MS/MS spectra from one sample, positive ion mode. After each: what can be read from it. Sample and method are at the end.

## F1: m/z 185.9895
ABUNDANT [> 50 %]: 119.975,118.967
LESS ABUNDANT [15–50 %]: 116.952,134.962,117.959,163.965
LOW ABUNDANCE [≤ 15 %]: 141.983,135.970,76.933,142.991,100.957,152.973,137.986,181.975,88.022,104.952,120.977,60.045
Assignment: Reads as inorganic or metal-containing ion. Estimated probability 0.80. Retention 2.4 min.

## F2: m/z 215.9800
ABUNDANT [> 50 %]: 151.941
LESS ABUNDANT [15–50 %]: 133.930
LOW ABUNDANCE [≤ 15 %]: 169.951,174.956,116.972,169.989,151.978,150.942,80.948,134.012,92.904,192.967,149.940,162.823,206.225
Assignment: Reads as inorganic or metal-containing ion. Estimated probability 0.80. Retention 2.4 min.

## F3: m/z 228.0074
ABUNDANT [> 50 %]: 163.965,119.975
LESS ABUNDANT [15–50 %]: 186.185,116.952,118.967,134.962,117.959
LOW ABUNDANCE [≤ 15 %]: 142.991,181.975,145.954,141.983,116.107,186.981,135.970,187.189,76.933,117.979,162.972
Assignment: Reads as inorganic or metal-containing ion. Estimated probability 0.80. Retention 2.4 min.

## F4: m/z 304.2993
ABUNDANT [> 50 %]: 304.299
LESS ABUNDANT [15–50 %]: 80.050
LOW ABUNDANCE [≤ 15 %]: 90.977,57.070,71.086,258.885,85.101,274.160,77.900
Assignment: [M]+ of C21H38N; probably Cetylpyridinium, CCCCCCCCCCCCCCCC[n+]1ccccc1 or a near isomer. Likely class: Pyridines and derivatives. Estimated probability 0.85. Retention 2.5 min.
Peak assignments: 304.299 C21H38N+ (precursor) | 80.050 C5H6N+ | 71.086 C5H11+ | 57.070 C4H9+
Chance of each structure for C21H38N [M]+: Cetylpyridinium, CCCCCCCCCCCCCCCC[n+]1ccccc1: 0.47 | none of these: 0.53

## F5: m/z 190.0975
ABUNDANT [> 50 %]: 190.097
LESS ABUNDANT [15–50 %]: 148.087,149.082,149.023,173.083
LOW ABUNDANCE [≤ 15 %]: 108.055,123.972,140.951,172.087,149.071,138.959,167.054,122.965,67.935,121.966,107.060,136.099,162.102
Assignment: C10H12N3O+; most likely C10H11N3O as [M+H]+. No structure assigned. Retention 2.6 min.

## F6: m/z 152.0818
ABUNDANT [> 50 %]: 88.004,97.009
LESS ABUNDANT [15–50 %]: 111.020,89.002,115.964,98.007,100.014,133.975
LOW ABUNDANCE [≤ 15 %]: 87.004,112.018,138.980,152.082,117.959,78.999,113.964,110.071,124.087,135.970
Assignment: Best ion formula, uncertain: C7H10N3O+. Another ion of the same compound would help confirm this. Some main peaks are unassigned, so the spectrum may be mixed. Retention 2.6 min.

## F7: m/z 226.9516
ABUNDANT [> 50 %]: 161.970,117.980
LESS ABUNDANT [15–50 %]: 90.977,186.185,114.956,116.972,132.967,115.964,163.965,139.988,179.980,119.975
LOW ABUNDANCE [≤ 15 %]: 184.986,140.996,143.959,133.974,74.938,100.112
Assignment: Reads as inorganic or metal-containing ion. Estimated probability 0.80. Retention 2.6 min.

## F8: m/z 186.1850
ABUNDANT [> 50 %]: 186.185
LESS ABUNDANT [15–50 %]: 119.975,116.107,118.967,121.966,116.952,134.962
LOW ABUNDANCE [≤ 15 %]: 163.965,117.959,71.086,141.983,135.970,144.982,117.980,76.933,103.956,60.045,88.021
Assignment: C11H24NO+; most likely C11H23NO as [M+H]+. No structure assigned. Retention 2.6 min.

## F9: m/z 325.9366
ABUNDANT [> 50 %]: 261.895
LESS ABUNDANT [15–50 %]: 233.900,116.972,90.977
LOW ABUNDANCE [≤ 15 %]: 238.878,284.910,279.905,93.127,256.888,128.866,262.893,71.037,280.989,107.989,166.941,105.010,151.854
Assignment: Reads as inorganic or metal-containing ion. Estimated probability 0.80. Retention 2.6 min.

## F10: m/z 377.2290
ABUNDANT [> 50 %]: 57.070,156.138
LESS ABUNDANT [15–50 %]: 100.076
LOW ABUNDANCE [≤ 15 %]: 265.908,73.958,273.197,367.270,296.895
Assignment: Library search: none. No formula scored well. Retention 2.7 min.

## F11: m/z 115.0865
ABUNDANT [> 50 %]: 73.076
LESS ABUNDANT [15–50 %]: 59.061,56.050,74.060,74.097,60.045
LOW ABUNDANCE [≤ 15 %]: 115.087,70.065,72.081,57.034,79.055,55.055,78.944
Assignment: C5H11N2O+; most likely C5H10N2O as [M+H]+. No structure assigned. Estimated probability 0.89. Retention 2.7 min.
Peak assignments: 115.087 C5H11N2O+ (precursor) | 74.060 C3H8NO+ loss of C2H3N | 73.076 C3H9N2+ loss of C2H2O | 72.081 C4H10N+ loss of HNCO | 70.065 C4H8N+ loss of CH3NO | 60.045 C2H6NO+ loss of C3H5N | 59.061 C2H7N2+ loss of C3H4O | 56.050 C3H6N+ loss of C2H5NO
Chance of each structure for C5H10N2O [M+H]+: N-(1-aminopropylidene)acetamide, CCC(N)=NC(C)=O: 0.06 | N-ethanimidoyl-N-methylacetamide, CC(=N)N(C)C(C)=O: 0.05 | none of these: 0.89

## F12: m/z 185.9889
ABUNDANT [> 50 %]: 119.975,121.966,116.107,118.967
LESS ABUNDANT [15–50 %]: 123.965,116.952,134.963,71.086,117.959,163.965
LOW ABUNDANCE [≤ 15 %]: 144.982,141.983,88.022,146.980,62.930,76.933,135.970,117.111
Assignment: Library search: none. No formula scored well. Retention 2.7 min.

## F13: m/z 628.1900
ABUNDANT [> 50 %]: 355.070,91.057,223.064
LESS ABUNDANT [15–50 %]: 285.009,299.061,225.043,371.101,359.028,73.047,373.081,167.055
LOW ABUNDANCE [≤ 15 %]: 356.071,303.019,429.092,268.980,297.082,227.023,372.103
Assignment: Reads as siloxane background ion. Estimated probability 0.95. Retention 2.8 min.

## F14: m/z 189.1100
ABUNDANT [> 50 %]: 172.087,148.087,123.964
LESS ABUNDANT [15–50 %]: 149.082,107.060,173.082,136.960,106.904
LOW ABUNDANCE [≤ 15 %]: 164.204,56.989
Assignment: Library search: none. No formula scored well. Retention 2.8 min.

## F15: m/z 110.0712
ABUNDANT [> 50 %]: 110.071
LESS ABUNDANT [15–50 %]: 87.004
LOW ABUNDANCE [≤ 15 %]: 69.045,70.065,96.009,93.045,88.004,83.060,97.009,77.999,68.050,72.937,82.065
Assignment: Composition C5H8N3+; not identified further. This scan alone may not settle the call. Retention 2.8 min.

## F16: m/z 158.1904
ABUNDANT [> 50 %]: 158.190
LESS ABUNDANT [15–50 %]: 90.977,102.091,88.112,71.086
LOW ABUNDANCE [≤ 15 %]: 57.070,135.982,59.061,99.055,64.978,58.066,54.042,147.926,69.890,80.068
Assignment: Composition C10H24N+; not identified further. Retention 2.8 min.

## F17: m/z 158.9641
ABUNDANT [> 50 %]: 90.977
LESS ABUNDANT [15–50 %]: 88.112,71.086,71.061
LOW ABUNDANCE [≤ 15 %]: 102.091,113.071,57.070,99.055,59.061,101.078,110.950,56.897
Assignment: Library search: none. No formula scored well. Retention 2.9 min.

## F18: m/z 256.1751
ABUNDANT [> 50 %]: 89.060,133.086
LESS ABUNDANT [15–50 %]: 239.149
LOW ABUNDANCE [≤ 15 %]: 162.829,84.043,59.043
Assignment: [M+NH4]+ of C10H22O6; probably pentaethylene glycol, OCCOCCOCCOCCOCCO or a near isomer. Estimated probability 0.74. Retention 2.9 min.
Peak assignments: 239.149 C10H23O6+ loss of NH3 | 133.086 C6H13O3+ | 89.060 C4H9O2+
Chance of each structure for C10H22O6 [M+NH4]+: pentaethylene glycol, OCCOCCOCCOCCOCCO: 0.45 | none of these: 0.55

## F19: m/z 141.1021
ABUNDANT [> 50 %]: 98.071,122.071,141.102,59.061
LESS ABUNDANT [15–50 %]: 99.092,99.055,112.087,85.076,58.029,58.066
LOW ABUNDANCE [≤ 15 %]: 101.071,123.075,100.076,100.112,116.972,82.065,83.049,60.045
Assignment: Best ion formula, uncertain: C7H13N2O+. Estimated probability 0.51. Retention 2.9 min.
Peak assignments: 141.102 C7H13N2O+ (precursor) | 101.071 C4H9N2O+ loss of C3H4 | 100.076 C5H10NO+ loss of C2H3N | 99.092 C5H11N2+ loss of C2H2O | 99.055 C4H7N2O+ loss of C3H6 | 85.076 C4H9N2+ loss of C3H4O | 83.049 C5H7O+ loss of C2H6N2 | 82.065 C5H8N+ loss of C2H5NO | 60.045 C2H6NO+ loss of C5H7N | 59.061 C2H7N2+ loss of C5H6O | 58.066 C3H8N+ loss of C4H5NO | 58.029 C2H4NO+ loss of C5H9N

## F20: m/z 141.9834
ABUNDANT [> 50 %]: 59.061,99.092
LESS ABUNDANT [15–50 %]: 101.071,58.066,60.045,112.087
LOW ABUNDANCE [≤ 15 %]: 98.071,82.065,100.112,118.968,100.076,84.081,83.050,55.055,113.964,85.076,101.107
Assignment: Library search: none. No formula scored well. Retention 2.9 min.

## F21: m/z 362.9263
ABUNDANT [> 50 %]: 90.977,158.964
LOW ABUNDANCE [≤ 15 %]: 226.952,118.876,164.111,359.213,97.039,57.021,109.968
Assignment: Probably not a sample metabolite as such: salt cluster ion, C5H5O10Na6+. Estimated probability 0.94. Retention 3.0 min.

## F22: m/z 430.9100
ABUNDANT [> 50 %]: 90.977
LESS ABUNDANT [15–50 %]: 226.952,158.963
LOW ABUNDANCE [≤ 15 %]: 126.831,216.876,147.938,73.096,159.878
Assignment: Reads as inorganic or metal-containing ion. Estimated probability 0.80. Retention 3.0 min.

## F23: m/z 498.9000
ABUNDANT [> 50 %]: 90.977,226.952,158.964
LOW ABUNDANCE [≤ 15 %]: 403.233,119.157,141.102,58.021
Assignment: Probably not a sample metabolite as such: salt cluster ion, C7H3O10F6Na6+. Estimated probability 0.96. Retention 3.3 min.

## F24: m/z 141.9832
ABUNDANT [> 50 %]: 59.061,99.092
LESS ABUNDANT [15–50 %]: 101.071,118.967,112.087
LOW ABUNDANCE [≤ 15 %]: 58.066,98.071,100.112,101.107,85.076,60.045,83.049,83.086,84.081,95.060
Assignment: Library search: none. No formula scored well. Retention 3.3 min.

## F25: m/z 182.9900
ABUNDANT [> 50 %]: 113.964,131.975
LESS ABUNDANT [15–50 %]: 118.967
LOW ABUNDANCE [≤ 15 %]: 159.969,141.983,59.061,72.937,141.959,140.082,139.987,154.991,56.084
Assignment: Reads as inorganic or metal-containing ion. Estimated probability 0.80. Retention 3.3 min.

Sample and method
MS platform: Q Exactive
Method: C18 RP-UHPLC positive mode, Q Exactive
Run type: blank
Title: SEED Grants - - Urine
